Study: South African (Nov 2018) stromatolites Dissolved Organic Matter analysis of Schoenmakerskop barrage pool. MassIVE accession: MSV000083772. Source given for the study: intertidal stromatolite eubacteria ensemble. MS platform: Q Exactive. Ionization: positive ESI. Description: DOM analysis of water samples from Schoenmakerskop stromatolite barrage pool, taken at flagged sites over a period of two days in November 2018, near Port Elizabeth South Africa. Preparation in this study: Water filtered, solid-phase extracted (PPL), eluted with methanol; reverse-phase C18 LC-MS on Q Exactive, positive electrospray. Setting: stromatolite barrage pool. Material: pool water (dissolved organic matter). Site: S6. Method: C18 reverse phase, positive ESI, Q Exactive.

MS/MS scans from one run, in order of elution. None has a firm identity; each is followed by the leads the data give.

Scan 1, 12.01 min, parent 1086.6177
    140.1069 <13> (C8H14NO+)
    144.1017 <80> (C7H14NO2+)
    158.1176 <27> (C8H16NO2+)
    168.1019 <23> (C9H14NO2+)
    172.0967 <65> (C8H14NO3+)
    186.1124 <47> (C9H16NO3+)
    258.1337 <18> (C12H20NO5+)
    286.1647 <96> (C14H24NO5+)
    311.1961 <28> (C16H27N2O4+)
    329.2069 <100> (C16H29N2O5+)
    357.2021 <46> (C17H29N2O6+)
    471.2700 <26>
    500.2967 <27>
    1041.5912 <12>
Annotation: Tentatively CCC1NC(=O)C(C)OC(=O)C(C(C)C)NC(=O)C(C(C)C)OC(=O)C(C(C)C)NC(=O)C(C)OC(=O)C(C(C)C)NC(=O)C(C(C)C)OC(=O)C(C(C)C)NC(=O)C(C)OC(=O)C(C)NC(=O)C(C(C)C)OC1=O or a related isomer (C51H84N6O18, [M+NH4]+). Likely class: Peptidomimetics.

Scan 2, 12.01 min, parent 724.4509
    81.0700 <3>
    85.1012 <19> (C6H13+)
    87.0441 <10> (C4H7O2+)
    89.0597 <100> (C4H9O2+)
    95.0853 <5> (C7H11+)
    111.1169 <4>
    117.0908 <7> (C6H13O2+)
    133.0859 <60>
    159.1166 <4>
    177.1122 <18> (C8H17O4+)
    257.2480 <8> (C16H33O2+)
    301.2733 <5> (C18H37O3+)
    627.4672 <24> (C32H67O11+ loss of H3NO3S)
    644.4944 <25>
Annotation: Tentatively CCCCCCCCCCCCOCCOCCOCCOCCOCCOCCOCCOCCOCCOCCOS(=O)(=O)O or a related isomer (C32H66O14S, [M+NH4]+).
Structure candidates for C32H66O14S [M+NH4]+, most likely first: CCCCCCCCCCCCOCCOCCOCCOCCOCCOCCOCCOCCOCCOCCOS(=O)(=O)O (65%) | not listed (35%)

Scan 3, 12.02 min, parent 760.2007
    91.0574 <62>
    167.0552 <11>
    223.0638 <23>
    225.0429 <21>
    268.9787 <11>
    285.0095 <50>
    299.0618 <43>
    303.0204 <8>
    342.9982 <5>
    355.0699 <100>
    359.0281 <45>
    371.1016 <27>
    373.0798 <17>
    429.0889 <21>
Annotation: Reads as siloxane background ion.

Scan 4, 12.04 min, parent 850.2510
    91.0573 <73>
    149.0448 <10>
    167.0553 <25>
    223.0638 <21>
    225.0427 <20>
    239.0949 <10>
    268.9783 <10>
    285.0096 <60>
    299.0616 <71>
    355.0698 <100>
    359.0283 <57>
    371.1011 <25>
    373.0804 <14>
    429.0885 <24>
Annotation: Reads as siloxane background ion.

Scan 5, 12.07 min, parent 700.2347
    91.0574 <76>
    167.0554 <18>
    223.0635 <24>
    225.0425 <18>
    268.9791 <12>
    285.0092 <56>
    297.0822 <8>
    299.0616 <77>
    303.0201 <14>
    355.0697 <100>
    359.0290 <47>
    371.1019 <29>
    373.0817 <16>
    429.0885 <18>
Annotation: Reads as siloxane background ion.

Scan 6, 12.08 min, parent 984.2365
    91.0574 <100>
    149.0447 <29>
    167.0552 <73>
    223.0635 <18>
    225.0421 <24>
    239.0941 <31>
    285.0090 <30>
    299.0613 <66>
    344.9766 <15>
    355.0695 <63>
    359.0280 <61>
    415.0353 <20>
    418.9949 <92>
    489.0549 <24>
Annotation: Reads as siloxane background ion.

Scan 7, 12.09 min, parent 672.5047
    83.0857 <15> (C6H11+)
    93.0698 <12> (C7H9+)
    95.0855 <18> (C7H11+)
    97.1012 <28> (C7H13+)
    109.1011 <50> (C8H13+)
    125.0961 <47> (C8H13O+)
    173.1168 <14> (C9H17O3+)
    189.1120 <45> (C9H17O4+)
    227.1277 <100> (C12H19O4+)
    381.2273 <34>
    399.2377 <60> (C21H35O7+)
    467.3737 <40> (C28H51O5+)
    483.3673 <26> (C28H51O6+ loss of C9H19NO3)
    637.4649 <29>
Annotation: Ion formula probably C37H70NO9+.

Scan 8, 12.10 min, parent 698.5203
    81.0701 <16> (C6H9+)
    83.0856 <15> (C6H11+)
    95.0856 <20> (C7H11+)
    97.1012 <38> (C7H13+)
    107.0856 <18> (C8H11+)
    109.1011 <58> (C8H13+)
    125.0961 <48> (C8H13O+)
    189.1123 <39> (C9H17O4+)
    227.1277 <100> (C12H19O4+)
    399.2372 <55> (C21H35O7+)
    491.3720 <16> (C30H51O5+)
    493.3883 <43> (C30H53O5+)
    509.3828 <43> (C30H53O6+ loss of C9H19NO3)
    663.4821 <32> (C39H67O8+ loss of H2O + NH3)
Annotation: Ion formula probably C39H72NO9+.

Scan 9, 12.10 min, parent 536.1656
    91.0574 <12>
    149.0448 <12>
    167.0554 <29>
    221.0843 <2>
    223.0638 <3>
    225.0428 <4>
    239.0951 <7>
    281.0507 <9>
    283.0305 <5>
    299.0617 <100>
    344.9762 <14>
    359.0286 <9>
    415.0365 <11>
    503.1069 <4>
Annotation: Reads as siloxane background ion.

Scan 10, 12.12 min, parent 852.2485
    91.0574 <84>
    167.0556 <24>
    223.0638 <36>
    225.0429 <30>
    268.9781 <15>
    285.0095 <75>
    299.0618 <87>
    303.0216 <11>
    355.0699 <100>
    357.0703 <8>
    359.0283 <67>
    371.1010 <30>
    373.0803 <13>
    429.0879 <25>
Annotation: Reads as siloxane background ion.

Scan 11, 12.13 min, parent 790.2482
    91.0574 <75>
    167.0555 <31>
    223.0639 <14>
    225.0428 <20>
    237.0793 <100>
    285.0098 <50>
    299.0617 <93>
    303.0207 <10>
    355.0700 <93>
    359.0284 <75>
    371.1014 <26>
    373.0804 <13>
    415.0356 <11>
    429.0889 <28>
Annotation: Reads as siloxane background ion.

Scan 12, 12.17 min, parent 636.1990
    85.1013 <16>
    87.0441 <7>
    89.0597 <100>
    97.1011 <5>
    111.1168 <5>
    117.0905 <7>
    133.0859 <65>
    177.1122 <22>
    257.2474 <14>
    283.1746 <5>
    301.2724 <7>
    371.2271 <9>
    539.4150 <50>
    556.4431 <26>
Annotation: Fragments with one fitting formula: 111.1168 C8H15+, 89.0597 C4H9O2+, 87.0441 C4H7O2+, 85.1013 C6H13+. Formula: undetermined. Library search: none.

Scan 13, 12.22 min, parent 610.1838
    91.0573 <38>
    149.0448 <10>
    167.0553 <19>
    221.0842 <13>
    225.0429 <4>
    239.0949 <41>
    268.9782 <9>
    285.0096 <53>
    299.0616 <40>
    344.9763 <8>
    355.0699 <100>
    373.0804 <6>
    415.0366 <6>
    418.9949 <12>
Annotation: Reads as siloxane background ion.

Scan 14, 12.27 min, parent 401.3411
    81.0701 <12> (C6H9+)
    83.0856 <8> (C6H11+)
    95.0856 <15> (C7H11+)
    105.0701 <7> (C8H9+)
    109.0647 <5> (C7H9O+)
    109.1011 <11> (C8H13+)
    123.0805 <5>
    147.1169 <5> (C11H15+)
    157.1012 <5> (C12H13+)
    159.1169 <5> (C12H15+)
    175.1118 <10> (C12H15O+)
    365.3209 <5> (C27H41+ loss of 2 H2O)
    383.3317 <19> (C27H43O+ loss of H2O)
    401.3413 <100> (C27H45O2+ (precursor))
Annotation: [M+H]+ of C27H44O2; probably 7-Oxocholesterol, CC(C)CCCC(C)C1CCC2C3C(=O)C=C4CC(O)CCC4(C)C3CCC12C or a near isomer.
Structure candidates for C27H44O2 [M+H]+, most likely first: 7-Oxocholesterol, CC(C)CCCC(C)C1CCC2C3C(=O)C=C4CC(O)CCC4(C)C3CCC12C (44%) | CC(C)CCCC(C)C1CCC2C3C(=O)C4OC45CCCCC5(C)C3CCC12C (6%) | 7-Dehydrocholesterol 5,6-oxide, CC(C)CCCC(C)C1CCC2C3=CC4OC45CC(O)CCC5(C)C3CCC21C (4%) | not listed (46%)

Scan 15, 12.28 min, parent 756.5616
    81.0700 <11> (C6H9+)
    83.0857 <4> (C6H11+)
    95.0856 <10> (C7H11+)
    97.1011 <5> (C7H13+)
    107.0853 <4>
    109.1013 <8> (C8H13+)
    111.1167 <3>
    123.1167 <3>
    270.2418 <4>
    292.2995 <27> (C20H38N+)
    310.3102 <21> (C20H40NO+)
    544.5092 <7> (C36H66NO2+)
    562.5190 <100> (C36H68NO3+ loss of C6H10O7)
    580.5300 <18> (C36H70NO4+ loss of C6H8O6)
Annotation: Tentatively CCCCC=CCCCCCCCCC(O)C(=O)NC(COC1OC(C(=O)O)C(O)C(O)C1O)C(O)CCCCCCCCCC=CCCCCCC or a related isomer (C42H77NO10, [M+H]+).
Structure candidates for C42H77NO10 [M+H]+, most likely first: CCCCC=CCCCCCCCCC(O)C(=O)NC(COC1OC(C(=O)O)C(O)C(O)C1O)C(O)CCCCCCCCCC=CCCCCCC (20%) | not listed (80%)
